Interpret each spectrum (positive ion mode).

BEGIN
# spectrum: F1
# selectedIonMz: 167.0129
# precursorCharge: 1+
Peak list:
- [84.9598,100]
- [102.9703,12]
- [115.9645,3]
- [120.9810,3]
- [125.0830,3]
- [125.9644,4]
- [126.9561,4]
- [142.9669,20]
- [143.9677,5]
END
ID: Reads as inorganic or metal-containing ion. (p = 0.80). Eluted at 3.5 min.

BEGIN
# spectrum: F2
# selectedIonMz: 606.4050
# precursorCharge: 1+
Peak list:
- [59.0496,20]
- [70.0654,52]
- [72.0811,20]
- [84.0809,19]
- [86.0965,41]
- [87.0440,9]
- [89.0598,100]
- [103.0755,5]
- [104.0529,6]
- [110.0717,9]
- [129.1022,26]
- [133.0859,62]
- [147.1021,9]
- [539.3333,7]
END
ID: Tentative composition C27H60NO13+. (p = 0.54). Eluted at 3.5 min.
Peak assignments: 147.1021 C7H15O3+ | 133.0859 C6H13O3+ | 103.0755 C5H11O2+ | 89.0598 C4H9O2+ | 87.0440 C4H7O2+ | 59.0496 C3H7O+

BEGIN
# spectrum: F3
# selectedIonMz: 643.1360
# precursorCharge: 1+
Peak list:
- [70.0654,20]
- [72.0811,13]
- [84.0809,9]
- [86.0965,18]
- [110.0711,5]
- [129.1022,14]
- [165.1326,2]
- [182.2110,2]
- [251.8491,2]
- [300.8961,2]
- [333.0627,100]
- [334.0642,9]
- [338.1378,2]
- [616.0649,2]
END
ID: [2M+Na]+ of C12H14N4O4S, probably Sulfadimethoxine, COc1cc(NS(=O)(=O)c2ccc(N)cc2)nc(OC)n1. Class: Benzene and substituted derivatives. Another ion of the same compound would help confirm this. (p = 0.74). Eluted at 3.6 min.
Peak assignments: 129.1022 C6H13N2O+ | 110.0711 C5H8N3+ | 86.0965 C5H12N+ | 84.0809 C5H10N+ | 72.0811 C4H10N+ | 70.0654 C4H8N+

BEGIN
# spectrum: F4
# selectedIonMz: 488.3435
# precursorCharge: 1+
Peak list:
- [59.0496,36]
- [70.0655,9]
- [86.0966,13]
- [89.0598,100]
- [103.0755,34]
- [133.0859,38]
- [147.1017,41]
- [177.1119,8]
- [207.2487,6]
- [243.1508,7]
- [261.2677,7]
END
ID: Tentative composition C22H50NO10+. (p = 0.65). Eluted at 3.5 min.
Peak assignments: 177.1119 C8H17O4+ | 147.1017 C7H15O3+ | 133.0859 C6H13O3+ | 103.0755 C5H11O2+ | 89.0598 C4H9O2+ | 59.0496 C3H7O+
Chance of each structure for C22H46O10 [M+NH4]+: CCCOCCOCCOCCOCCOCCOCCOCCOCCOCCOC: 18% | COCCOCCOCCOCCOCCOCCOCCOCCOCCOC(C)C: 4% | none of these: 78%

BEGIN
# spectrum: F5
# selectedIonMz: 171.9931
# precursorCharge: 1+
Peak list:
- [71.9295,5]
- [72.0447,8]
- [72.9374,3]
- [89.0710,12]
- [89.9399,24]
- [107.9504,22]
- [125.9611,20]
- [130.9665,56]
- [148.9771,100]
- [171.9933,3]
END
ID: Reads as inorganic or metal-containing ion. (p = 0.80). Eluted at 3.5 min.

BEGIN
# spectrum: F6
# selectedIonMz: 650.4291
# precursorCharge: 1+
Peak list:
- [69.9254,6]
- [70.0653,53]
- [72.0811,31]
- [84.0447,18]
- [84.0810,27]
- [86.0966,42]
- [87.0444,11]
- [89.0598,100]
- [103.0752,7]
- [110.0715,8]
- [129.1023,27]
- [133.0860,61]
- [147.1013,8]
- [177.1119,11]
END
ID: Tentative composition C29H64NO14+. This scan alone may not settle the call. (p = 0.80). Eluted at 3.6 min.
Peak assignments: 177.1119 C8H17O4+ | 147.1013 C7H15O3+ | 133.0860 C6H13O3+ | 103.0752 C5H11O2+ | 89.0598 C4H9O2+ | 87.0444 C4H7O2+

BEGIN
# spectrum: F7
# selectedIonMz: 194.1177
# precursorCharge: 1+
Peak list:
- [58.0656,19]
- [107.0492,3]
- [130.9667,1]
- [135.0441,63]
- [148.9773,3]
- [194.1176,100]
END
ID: [M]+ of C11H16NO2; best candidate, uncertain: (4-carboxyphenyl)methyl-trimethylazanium, C[N+](C)(C)Cc1ccc(C(=O)O)cc1. (p = 0.58). Eluted at 3.5 min.
Peak assignments: 194.1176 precursor | 135.0441 C8H7O2+ | 107.0492 C7H7O+ | 58.0656 C3H8N+
Chance of each structure for C11H16NO2 [M]+: (4-carboxyphenyl)methyl-trimethylazanium, C[N+](C)(C)Cc1ccc(C(=O)O)cc1: 58% | (3-carboxyphenyl)methyl-trimethylazanium, C[N+](C)(C)Cc1cccc(C(=O)O)c1: 6% | none of these: 36%

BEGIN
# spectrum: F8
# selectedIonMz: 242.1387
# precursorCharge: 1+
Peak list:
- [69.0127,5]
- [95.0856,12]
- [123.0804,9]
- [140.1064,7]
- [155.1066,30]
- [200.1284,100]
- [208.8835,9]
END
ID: Tentative composition C12H20NO4+. Class: Carboxylic acids and derivatives. (p = 0.88). Eluted at 3.5 min.
Peak assignments: 200.1284 C10H18NO3+ | 155.1066 C9H15O2+ | 140.1064 C8H14NO+ | 123.0804 C8H11O+ | 95.0856 C7H11+

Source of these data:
Source: Mus musculus
Instrument: Q Exactive
Preparation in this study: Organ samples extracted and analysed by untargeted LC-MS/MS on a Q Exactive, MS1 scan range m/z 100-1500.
Sample metadata: sex: female; material: lung
Data set: ABX 3D Mouse Plates 22-28
